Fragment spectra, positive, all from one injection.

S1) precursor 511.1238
153.0179 / 9.1 C7H5O4+
161.0598 / 7.1 C10H9O2+
192.0782 / 23.7 C11H12O3+•
273.0382 / 11.6
301.0340 / 18.5 C15H9O7+
327.0496 / 8.6 C17H11O7+
339.0478 / 10.3
357.0599 / 10.1 C18H13O8+
461.0875 / 40.8 C25H17O9+
493.1124 / 15.3 C26H21O10+
511.1239 / 100.0 C26H23O11+ (precursor)
-> Best ion formula, uncertain: C26H23O11+. RT = 6.1 min

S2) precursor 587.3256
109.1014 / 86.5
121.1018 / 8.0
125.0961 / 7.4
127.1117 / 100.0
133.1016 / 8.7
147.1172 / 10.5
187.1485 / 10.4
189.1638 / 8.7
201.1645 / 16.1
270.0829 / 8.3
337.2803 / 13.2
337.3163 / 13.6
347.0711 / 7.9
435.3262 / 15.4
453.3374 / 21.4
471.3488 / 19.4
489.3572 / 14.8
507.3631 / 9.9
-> By mass alone: 147.1172 C11H15+, 133.1016 C10H13+, 127.1117 C8H15O+, 125.0961 C8H13O+, 109.1014 C8H13+. No formula scored well. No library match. RT = 6.1 min

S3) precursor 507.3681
109.1013 / 72.2 C8H13+
121.1012 / 4.9 C9H13+
127.1116 / 100.0 C8H15O+
143.1063 / 4.7 C8H15O2+
147.1165 / 8.4 C11H15+
159.1169 / 6.1 C12H15+
161.1320 / 5.4 C12H17+
173.1318 / 6.6 C13H17+
187.1482 / 4.9 C14H19+
201.1640 / 8.8 C15H21+
233.1899 / 5.0 C16H25O+
405.3154 / 4.9 C29H41O+
417.3144 / 4.9 C30H41O+
435.3275 / 14.1
453.3347 / 21.5
471.3474 / 25.2 C30H47O4+
489.3529 / 14.6
507.3664 / 12.3 C30H51O6+ (precursor)
-> Best ion formula, uncertain: C30H51O6+. Another ion of the same compound would help confirm this. RT = 6.1 min

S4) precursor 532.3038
86.0968 / 5.3 C5H12N+
104.1072 / 100.0 C5H14NO+
184.0731 / 97.5 C5H15NO4P+
337.3105 / 3.3
514.2933 / 9.4 C26H45NO7P+
532.3030 / 45.4 C26H47NO8P+ (precursor)
-> Likely the lipid PC 18:3 (C26H46NO8P, [M+H]+). RT = 6.3 min

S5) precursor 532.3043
73.0291 / 3.9
86.0968 / 6.2 C5H12N+
104.1072 / 100.0 C5H14NO+
147.1165 / 4.0 C11H15+
184.0731 / 96.6 C5H15NO4P+
203.1797 / 6.4 C15H23+
337.3383 / 8.4
514.2924 / 7.8 C26H45NO7P+
532.3029 / 47.1 C26H47NO8P+ (precursor)
-> Likely the lipid PC 18:3 (C26H46NO8P, [M+H]+). RT = 6.3 min

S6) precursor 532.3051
82.8708 / 5.3
85.0289 / 3.7
85.8735 / 3.7
86.0968 / 4.9 C5H12N+
91.8763 / 4.4
104.1073 / 100.0 C5H14NO+
133.1017 / 5.2 C10H13+
147.1165 / 10.0 C11H15+
175.2224 / 4.3
184.0729 / 97.9 C5H15NO4P+
188.9987 / 3.9
203.1793 / 9.3 C15H23+
245.1072 / 4.0
337.3477 / 17.1
514.2928 / 10.3 C26H45NO7P+
532.3004 / 36.3 C26H47NO8P+ (precursor)
-> Likely the lipid PC 18:3 (C26H46NO8P, [M+H]+). RT = 6.3 min

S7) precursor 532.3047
61.9374 / 4.7
82.8721 / 6.9
104.1072 / 100.0 C5H14NO+
131.0925 / 5.6
139.0943 / 5.9
147.1169 / 10.7 C11H15+
161.1324 / 5.9 C12H17+
184.0730 / 99.3 C5H15NO4P+
203.1800 / 9.7 C15H23+
314.3500 / 6.2
337.3450 / 13.8
337.3823 / 9.0
514.1630 / 7.2
532.3011 / 49.0 C26H47NO8P+ (precursor)
-> A weak lead: PC 18:3, C26H46NO8P, [M+H]+. This scan alone may not settle the call. RT = 6.3 min

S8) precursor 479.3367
95.0861 / 4.1 C7H11+
195.0652 / 3.8
223.0960 / 4.5 C12H15O4+
237.1111 / 10.8
249.1114 / 11.0 C14H17O4+
307.1889 / 3.4
317.0652 / 8.5
319.1892 / 3.8
337.3766 / 4.9
443.3152 / 7.4 C28H43O4+
461.3254 / 100.0 C28H45O5+
479.3362 / 28.0 C28H47O6+ (precursor)
-> Ion C28H47O6+, likely [M+H]+ of C28H46O6; structure open. RT = 6.5 min

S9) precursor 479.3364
95.0855 / 3.5
209.0812 / 4.4 C11H13O4+
223.0960 / 7.5 C12H15O4+
237.1118 / 13.2 C13H17O4+
249.1117 / 18.6 C14H17O4+
263.1294 / 3.1
272.9647 / 3.7
303.0497 / 10.0
317.0656 / 14.5
337.3829 / 6.4
379.2500 / 3.5
443.3149 / 12.0 C28H43O4+
461.3256 / 100.0 C28H45O5+
461.3922 / 4.7
479.3353 / 19.1 C28H47O6+ (precursor)
-> Ion C28H47O6+, likely [M+H]+ of C28H46O6; structure open. RT = 6.6 min

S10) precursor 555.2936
57.0706 / 9.3 C4H9+
71.0861 / 9.3 C5H11+
81.0704 / 6.3 C6H9+
85.1017 / 5.0 C6H13+
95.0859 / 13.8 C7H11+
98.9845 / 8.4 H4O4P+
109.0285 / 8.7 C6H5O2+
109.1015 / 8.2 C8H13+
155.0101 / 100.0 C3H8O5P+
239.2366 / 15.1 C16H31O+
313.2735 / 64.0 C19H37O3+
317.0632 / 11.7 C9H18O10P+
337.3701 / 7.3
337.4066 / 14.6
337.7544 / 4.5
356.7286 / 5.0
393.2397 / 6.1 C19H38O6P+
401.2868 / 6.3
-> Likely the lipid LPI 16:0 (C25H49O12P, [M+H-H2O]+). RT = 6.6 min

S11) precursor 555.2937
57.0706 / 8.1 C4H9+
71.0862 / 10.4 C5H11+
81.0702 / 10.0 C6H9+
85.1018 / 7.4 C6H13+
95.0858 / 10.1 C7H11+
98.9845 / 10.4 H4O4P+
109.0284 / 3.5
109.1012 / 6.4 C8H13+
111.1162 / 3.2
123.1171 / 4.9 C9H15+
155.0100 / 100.0 C3H8O5P+
239.2365 / 11.7 C16H31O+
313.2727 / 74.7
317.0634 / 9.2 C9H18O10P+
337.3963 / 12.3
393.2375 / 4.4
465.0381 / 3.1
-> Likely the lipid LPI 16:0 (C25H49O12P, [M+H-H2O]+). RT = 6.6 min

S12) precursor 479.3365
79.9725 / 4.7
115.1522 / 5.8
155.1959 / 5.7
223.0957 / 7.6 C12H15O4+
237.1123 / 15.5 C13H17O4+
249.1115 / 24.9 C14H17O4+
303.0500 / 13.8
317.0640 / 32.2
319.1898 / 6.8 C19H27O4+
347.2708 / 5.6
402.1589 / 6.1
413.0566 / 5.9
443.3161 / 8.7 C28H43O4+
461.3251 / 100.0 C28H45O5+
467.6743 / 5.0
479.3355 / 30.0 C28H47O6+ (precursor)
-> Ion C28H47O6+, likely [M+H]+ of C28H46O6; structure open. RT = 6.6 min

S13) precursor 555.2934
57.0706 / 9.0 C4H9+
71.0862 / 10.0 C5H11+
81.0703 / 4.5 C6H9+
83.0862 / 8.6 C6H11+
85.1015 / 6.6 C6H13+
95.0860 / 9.9 C7H11+
97.1010 / 3.3
98.9847 / 7.7 H4O4P+
109.1016 / 6.2 C8H13+
123.1169 / 3.5
155.0101 / 100.0 C3H8O5P+
186.2208 / 3.2
239.2369 / 12.6 C16H31O+
309.3713 / 3.2
313.2729 / 68.4 C19H37O3+
317.0625 / 7.3 C9H18O10P+
373.7867 / 3.4
393.2400 / 3.9
-> Likely the lipid LPI 16:0 (C25H49O12P, [M+H-H2O]+). RT = 6.6 min

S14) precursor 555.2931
57.0706 / 7.7 C4H9+
67.0546 / 3.5
69.0704 / 3.0
71.0861 / 10.7 C5H11+
81.0703 / 6.7 C6H9+
83.0860 / 6.1 C6H11+
85.1017 / 4.5 C6H13+
95.0858 / 12.2 C7H11+
98.9847 / 8.0 H4O4P+
109.1015 / 7.4 C8H13+
155.0101 / 100.0 C3H8O5P+
173.0213 / 3.3
239.2369 / 14.7 C16H31O+
313.2729 / 69.1 C19H37O3+
317.0631 / 8.6 C9H18O10P+
401.2913 / 4.5
477.5587 / 3.3
-> Likely the lipid LPI 16:0 (C25H49O12P, [M+H-H2O]+). RT = 6.6 min

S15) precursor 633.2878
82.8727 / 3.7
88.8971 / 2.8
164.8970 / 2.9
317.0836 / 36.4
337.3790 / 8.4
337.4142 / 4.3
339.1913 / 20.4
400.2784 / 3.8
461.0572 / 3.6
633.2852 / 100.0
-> Best ion formula, uncertain: C31H46NaO12+. RT = 6.6 min

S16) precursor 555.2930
57.0706 / 7.3 C4H9+
71.0861 / 9.9 C5H11+
81.0704 / 5.3 C6H9+
83.0859 / 7.0 C6H11+
85.1015 / 8.1 C6H13+
95.0860 / 8.9 C7H11+
98.9842 / 12.4 H4O4P+
109.0285 / 6.1 C6H5O2+
109.1012 / 8.2 C8H13+
123.1165 / 6.3 C9H15+
155.0102 / 100.0 C3H8O5P+
239.2360 / 12.8 C16H31O+
313.2386 / 5.1
313.2731 / 75.0 C19H37O3+
317.0631 / 6.2 C9H18O10P+
337.3692 / 5.3
337.4033 / 4.3
401.2892 / 4.4 C22H41O6+
-> Likely the lipid LPI 16:0 (C25H49O12P, [M+H-H2O]+). RT = 6.6 min

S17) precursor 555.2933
57.0706 / 9.8 C4H9+
71.0861 / 8.4 C5H11+
81.0703 / 5.1 C6H9+
83.0860 / 5.5 C6H11+
85.1017 / 11.3 C6H13+
95.0858 / 11.8 C7H11+
97.1016 / 4.1 C7H13+
98.9846 / 7.6 H4O4P+
109.0289 / 3.9
109.1014 / 7.2 C8H13+
123.1166 / 5.2 C9H15+
155.0102 / 100.0 C3H8O5P+
239.2369 / 13.3 C16H31O+
313.2729 / 58.3 C19H37O3+
317.0621 / 4.4
337.3999 / 7.2
393.2385 / 5.5
-> Likely the lipid LPI 16:0 (C25H49O12P, [M+H-H2O]+). RT = 6.7 min

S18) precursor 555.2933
57.0707 / 7.6 C4H9+
71.0861 / 8.8 C5H11+
81.0706 / 6.4 C6H9+
83.0862 / 6.0 C6H11+
85.1016 / 8.4 C6H13+
95.0858 / 11.8 C7H11+
97.1015 / 3.2
98.9842 / 8.0 H4O4P+
109.0290 / 4.8 C6H5O2+
109.1013 / 7.1 C8H13+
123.1172 / 4.4 C9H15+
155.0102 / 100.0 C3H8O5P+
239.2367 / 11.7 C16H31O+
313.2730 / 68.1 C19H37O3+
317.0625 / 7.6 C9H18O10P+
393.2415 / 5.3
401.2894 / 4.9 C22H41O6+
-> Likely the lipid LPI 16:0 (C25H49O12P, [M+H-H2O]+). RT = 6.7 min

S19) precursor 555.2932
57.0706 / 7.8 C4H9+
71.0860 / 10.4 C5H11+
81.0704 / 6.6 C6H9+
83.0859 / 6.2 C6H11+
85.1016 / 5.8 C6H13+
95.0857 / 9.7 C7H11+
97.1017 / 4.2 C7H13+
98.9843 / 8.3 H4O4P+
109.1013 / 7.5 C8H13+
123.1170 / 6.0 C9H15+
155.0101 / 100.0 C3H8O5P+
239.2366 / 13.9 C16H31O+
313.2731 / 75.2 C19H37O3+
317.0651 / 7.8
337.4052 / 5.3
393.2388 / 4.7
401.2891 / 5.0 C22H41O6+
-> Likely the lipid LPI 16:0 (C25H49O12P, [M+H-H2O]+). RT = 6.7 min

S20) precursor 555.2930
57.0706 / 7.8 C4H9+
71.0861 / 10.8 C5H11+
81.0704 / 5.2 C6H9+
83.0859 / 5.8 C6H11+
85.1017 / 5.8 C6H13+
95.0858 / 8.7 C7H11+
97.1014 / 3.5
98.9844 / 7.8 H4O4P+
109.0287 / 4.8 C6H5O2+
109.1014 / 5.4 C8H13+
123.1171 / 4.3 C9H15+
155.0101 / 100.0 C3H8O5P+
239.2367 / 10.3 C16H31O+
313.2730 / 64.1 C19H37O3+
317.0622 / 4.0
337.3948 / 6.5
393.2415 / 6.4
401.2903 / 3.9
-> Likely the lipid LPI 16:0 (C25H49O12P, [M+H-H2O]+). RT = 6.7 min

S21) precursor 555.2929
57.0707 / 8.9 C4H9+
71.0861 / 7.9 C5H11+
81.0706 / 5.4 C6H9+
83.0863 / 4.7 C6H11+
85.1019 / 5.1 C6H13+
95.0859 / 10.1 C7H11+
98.9843 / 9.5 H4O4P+
109.0288 / 5.8 C6H5O2+
109.1016 / 5.3 C8H13+
155.0101 / 100.0 C3H8O5P+
239.2361 / 10.5 C16H31O+
313.2730 / 71.9 C19H37O3+
317.0627 / 7.8 C9H18O10P+
337.3851 / 5.6
393.2404 / 4.4 C19H38O6P+
401.2906 / 5.4 C22H41O6+
-> Likely the lipid LPI 16:0 (C25H49O12P, [M+H-H2O]+). RT = 6.7 min

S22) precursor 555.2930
57.0706 / 9.1 C4H9+
71.0862 / 9.6 C5H11+
81.0703 / 7.1 C6H9+
83.0861 / 5.5 C6H11+
85.1017 / 5.9 C6H13+
95.0857 / 9.2 C7H11+
97.1015 / 3.5
98.9843 / 11.0 H4O4P+
109.0284 / 4.1 C6H5O2+
109.1017 / 8.4 C8H13+
123.1167 / 3.7
155.0101 / 100.0 C3H8O5P+
239.2355 / 12.1
313.2731 / 72.1 C19H37O3+
317.0630 / 9.7 C9H18O10P+
393.2401 / 6.1 C19H38O6P+
-> Likely the lipid LPI 16:0 (C25H49O12P, [M+H-H2O]+). RT = 6.7 min

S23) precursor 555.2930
57.0706 / 9.7 C4H9+
71.0860 / 10.1 C5H11+
81.0704 / 5.8 C6H9+
83.0861 / 6.9 C6H11+
85.1017 / 6.1 C6H13+
95.0859 / 12.1 C7H11+
97.1014 / 4.5 C7H13+
98.9845 / 10.1 H4O4P+
109.0283 / 3.7
109.1012 / 7.4 C8H13+
123.1167 / 4.4 C9H15+
155.0101 / 100.0 C3H8O5P+
239.2364 / 12.4 C16H31O+
313.2730 / 80.6 C19H37O3+
317.0618 / 7.1
337.3939 / 5.3
393.2396 / 5.8 C19H38O6P+
401.2902 / 4.8 C22H41O6+
-> Likely the lipid LPI 16:0 (C25H49O12P, [M+H-H2O]+). RT = 6.7 min

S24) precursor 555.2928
57.0706 / 9.0 C4H9+
71.0861 / 10.8 C5H11+
81.0703 / 5.7 C6H9+
83.0858 / 8.1 C6H11+
85.1018 / 6.7 C6H13+
95.0858 / 8.9 C7H11+
97.1013 / 3.8
98.9846 / 8.6 H4O4P+
109.0287 / 3.1
109.1015 / 6.2 C8H13+
123.1165 / 3.8
155.0102 / 100.0 C3H8O5P+
239.2363 / 10.6 C16H31O+
313.2731 / 64.8 C19H37O3+
313.3100 / 3.1
317.0627 / 5.4 C9H18O10P+
393.2389 / 5.6
401.2889 / 5.4 C22H41O6+
-> Likely the lipid LPI 16:0 (C25H49O12P, [M+H-H2O]+). RT = 6.7 min

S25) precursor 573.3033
81.0703 / 5.3 C6H9+
83.0860 / 3.8
85.1017 / 3.3
95.0858 / 6.0 C7H11+
155.0099 / 15.5 C3H8O5P+
239.2369 / 4.5 C16H31O+
313.2730 / 100.0 C19H37O3+
337.3767 / 3.6
401.2899 / 3.2
-> Likely the lipid LPI 16:0 (C25H49O12P, [M+H]+). RT = 6.7 min

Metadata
Species: Cunonia capensis
Instrument: Orbitrap Fusion
Setting: botanical garden, adult live plants
Material: stem
Dataset: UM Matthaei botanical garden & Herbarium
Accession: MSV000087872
